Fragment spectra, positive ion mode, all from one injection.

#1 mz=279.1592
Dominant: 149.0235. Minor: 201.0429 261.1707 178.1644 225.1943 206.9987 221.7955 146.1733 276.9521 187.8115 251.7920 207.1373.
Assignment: Likely formula C16H22O4 ([M+H]+, ion C16H23O4+). Retention 86.5 min.

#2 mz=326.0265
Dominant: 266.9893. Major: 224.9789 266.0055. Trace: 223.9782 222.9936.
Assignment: Neutral losses: C2H4O2 to 266.0055. Candidate ion formulas, none certain: C14H7F3NO5+, score 0.31. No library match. Retention 83.9 min.

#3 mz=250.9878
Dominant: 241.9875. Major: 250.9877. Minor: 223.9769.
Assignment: Likely inorganic or metal-containing ion. A better scan would help confirm this. Retention 85.7 min.

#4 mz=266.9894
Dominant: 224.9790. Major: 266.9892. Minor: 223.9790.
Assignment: Likely inorganic or metal-containing ion. Retention 85.9 min.

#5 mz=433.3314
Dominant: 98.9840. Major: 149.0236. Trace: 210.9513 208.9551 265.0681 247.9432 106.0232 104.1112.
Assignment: Tentative composition C27H45O4+. Much of the strong signal is not assigned to this ion. Retention 85.1 min.

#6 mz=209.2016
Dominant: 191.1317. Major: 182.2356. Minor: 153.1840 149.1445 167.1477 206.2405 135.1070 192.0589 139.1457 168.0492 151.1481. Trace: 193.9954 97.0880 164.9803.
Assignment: The ion is C13H25N2+. A better scan would help confirm this. Much of the strong signal is not assigned to this ion. Retention 85.1 min.

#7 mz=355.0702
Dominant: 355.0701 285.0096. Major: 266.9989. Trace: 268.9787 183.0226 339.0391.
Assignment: Likely siloxane background ion. Retention 86.4 min.

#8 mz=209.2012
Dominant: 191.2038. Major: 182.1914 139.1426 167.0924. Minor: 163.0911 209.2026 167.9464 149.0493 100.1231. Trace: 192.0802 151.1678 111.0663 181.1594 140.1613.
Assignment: The ion is C13H25N2+. A better scan would help confirm this. Much of the strong signal is not assigned to this ion. Retention 84.0 min.

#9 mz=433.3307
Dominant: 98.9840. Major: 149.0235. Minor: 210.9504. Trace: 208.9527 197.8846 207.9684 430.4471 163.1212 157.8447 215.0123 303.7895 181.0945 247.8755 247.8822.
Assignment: Tentative composition C27H45O4+. Much of the strong signal is not assigned to this ion. Retention 86.2 min.

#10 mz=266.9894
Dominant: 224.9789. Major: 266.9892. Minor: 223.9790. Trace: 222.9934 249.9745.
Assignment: Likely inorganic or metal-containing ion. Retention 83.8 min.

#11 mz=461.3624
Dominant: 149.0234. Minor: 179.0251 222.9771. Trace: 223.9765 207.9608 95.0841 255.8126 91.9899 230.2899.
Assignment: Likely formula C29H48O4 ([M+H]+, ion C29H49O4+). Likely class: Benzene and substituted derivatives. Retention 84.0 min.
Peak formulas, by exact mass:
m/z 149.0234 C8H5O3+
Ranked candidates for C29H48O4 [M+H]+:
15% 1-O-decyl 2-O-undecyl benzene-1,2-dicarboxylate, CCCCCCCCCCCOC(=O)c1ccccc1C(=O)OCCCCCCCCCC
5% 2-henicosoxycarbonylbenzoic acid, CCCCCCCCCCCCCCCCCCCCCOC(=O)c1ccccc1C(=O)O
4% 1-O-octyl 2-O-tridecyl benzene-1,2-dicarboxylate, CCCCCCCCCCCCCOC(=O)c1ccccc1C(=O)OCCCCCCCC
76% something else

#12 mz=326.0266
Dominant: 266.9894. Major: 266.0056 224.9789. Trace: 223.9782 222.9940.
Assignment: Neutral losses: C2H4O2 to 266.0056. Candidate ion formulas, none certain: C14H7F3NO5+, score 0.31. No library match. Retention 87.0 min.

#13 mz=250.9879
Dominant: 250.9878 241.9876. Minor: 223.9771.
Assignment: Likely inorganic or metal-containing ion. A better scan would help confirm this. Retention 86.8 min.

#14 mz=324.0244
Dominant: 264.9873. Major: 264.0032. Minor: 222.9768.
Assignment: Neutral losses: C2H4O2 to 264.0032. Candidate ion formulas, none certain: C8H16KNO8P+, score 0.50. Top candidate: [M+K]+ of C8H16NO8P. Under C8H16KNO8P+: main product ions: 264.9873 C6H11KO7P+, 264.0032 C6H12KNO6P+, 222.9768 C4H9KO6P+. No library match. Retention 86.9 min.

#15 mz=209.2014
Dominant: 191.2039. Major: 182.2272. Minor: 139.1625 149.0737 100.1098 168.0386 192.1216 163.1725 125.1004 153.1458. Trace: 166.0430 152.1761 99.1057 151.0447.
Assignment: The ion is C13H25N2+. A better scan would help confirm this. Much of the strong signal is not assigned to this ion. Retention 86.1 min.

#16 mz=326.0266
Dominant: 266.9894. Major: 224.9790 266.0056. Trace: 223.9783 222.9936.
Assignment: Neutral losses: C2H4O2 to 266.0056. Candidate ion formulas, none certain: C12H12N3O4S2+, score 0.63. Top candidate: [M+H]+ of C12H11N3O4S2. Under C12H12N3O4S2+: main product ions: 266.9894 C10H7N2O3S2+, 266.0056 C10H8N3O2S2+, 224.9790 C8H5N2O2S2+, 223.9783 C4H6N3O4S2+. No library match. Retention 84.9 min.

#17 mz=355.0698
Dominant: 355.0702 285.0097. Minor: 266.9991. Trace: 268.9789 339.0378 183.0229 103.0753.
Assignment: Likely siloxane background ion. Retention 85.4 min.

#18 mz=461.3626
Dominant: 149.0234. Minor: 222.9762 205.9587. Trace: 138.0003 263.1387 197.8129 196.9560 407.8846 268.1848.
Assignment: Likely formula C29H48O4 ([M+H]+, ion C29H49O4+). Likely class: Benzene and substituted derivatives. Retention 86.2 min.
Peak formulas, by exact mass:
m/z 149.0234 C8H5O3+
Ranked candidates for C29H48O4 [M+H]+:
15% 1-O-decyl 2-O-undecyl benzene-1,2-dicarboxylate, CCCCCCCCCCCOC(=O)c1ccccc1C(=O)OCCCCCCCCCC
5% 2-henicosoxycarbonylbenzoic acid, CCCCCCCCCCCCCCCCCCCCCOC(=O)c1ccccc1C(=O)O
4% 1-O-octyl 2-O-tridecyl benzene-1,2-dicarboxylate, CCCCCCCCCCCCCOC(=O)c1ccccc1C(=O)OCCCCCCCC
76% something else

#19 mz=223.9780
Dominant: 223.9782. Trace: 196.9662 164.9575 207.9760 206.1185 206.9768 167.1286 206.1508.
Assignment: Likely inorganic or metal-containing ion. Retention 85.5 min.

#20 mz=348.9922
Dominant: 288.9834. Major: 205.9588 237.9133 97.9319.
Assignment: Likely inorganic or metal-containing ion. Retention 83.7 min.

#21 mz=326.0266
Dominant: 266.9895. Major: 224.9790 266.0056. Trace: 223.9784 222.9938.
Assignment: Neutral losses: C2H4O2 to 266.0056. Candidate ion formulas, none certain: C12H12N3O4S2+, score 0.42; C14H7F3NO5+, score 0.33. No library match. Retention 86.0 min.

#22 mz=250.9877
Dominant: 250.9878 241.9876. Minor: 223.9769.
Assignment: Likely inorganic or metal-containing ion. Retention 84.7 min.

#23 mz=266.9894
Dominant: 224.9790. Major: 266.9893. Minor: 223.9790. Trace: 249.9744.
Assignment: Likely inorganic or metal-containing ion. Retention 84.9 min.

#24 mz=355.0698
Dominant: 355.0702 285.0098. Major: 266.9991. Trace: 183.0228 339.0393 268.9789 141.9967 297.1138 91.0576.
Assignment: Likely siloxane background ion. Retention 84.3 min.

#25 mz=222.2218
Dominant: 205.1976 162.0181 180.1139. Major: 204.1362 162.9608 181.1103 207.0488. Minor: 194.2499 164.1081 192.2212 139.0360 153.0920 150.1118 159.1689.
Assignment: Tentative composition C15H28N+. A better scan would help confirm this. Much of the strong signal is not assigned to this ion. Retention 84.5 min.

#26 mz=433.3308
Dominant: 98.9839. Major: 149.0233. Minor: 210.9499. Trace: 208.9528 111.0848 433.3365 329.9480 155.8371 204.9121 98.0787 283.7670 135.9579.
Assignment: Tentative composition C27H45O4+. Much of the strong signal is not assigned to this ion. Retention 84.1 min.

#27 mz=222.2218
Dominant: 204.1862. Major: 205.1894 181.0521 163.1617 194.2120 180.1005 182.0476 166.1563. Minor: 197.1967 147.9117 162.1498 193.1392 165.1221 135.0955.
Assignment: Tentative composition C15H28N+. Much of the strong signal is not assigned to this ion. Retention 85.6 min.

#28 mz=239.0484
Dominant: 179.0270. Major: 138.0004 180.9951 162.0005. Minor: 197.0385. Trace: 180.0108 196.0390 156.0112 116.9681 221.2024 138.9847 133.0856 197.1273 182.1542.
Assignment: Neutral losses: C2H2O to 197.0385, C2H4O2 to 179.0270. Candidate ion formulas, none certain: C10H11N2O3S+, score 0.76. Top candidate: [M+H]+ of C10H10N2O3S. Under C10H11N2O3S+: fragments: 197.0385 C8H9N2O2S+, 180.9951 C8H5O3S+, 180.0108 C8H6NO2S+, 179.0270 C8H7N2OS+, 156.0112 C6H6NO2S+, 138.0004 C6H4NOS+. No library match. Retention 86.5 min.

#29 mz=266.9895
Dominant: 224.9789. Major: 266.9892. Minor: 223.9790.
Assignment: Likely inorganic or metal-containing ion. Retention 87.0 min.

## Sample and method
Sample origin: Homo sapiens
Instrument: LTQ Orbitrap Velos
Preparation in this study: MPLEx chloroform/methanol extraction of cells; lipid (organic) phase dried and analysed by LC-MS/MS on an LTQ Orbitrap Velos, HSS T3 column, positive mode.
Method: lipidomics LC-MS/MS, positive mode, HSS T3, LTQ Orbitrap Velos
Material: primary lung fibroblasts
Time: 48 h
Treatment: mock infection (no virus)
Data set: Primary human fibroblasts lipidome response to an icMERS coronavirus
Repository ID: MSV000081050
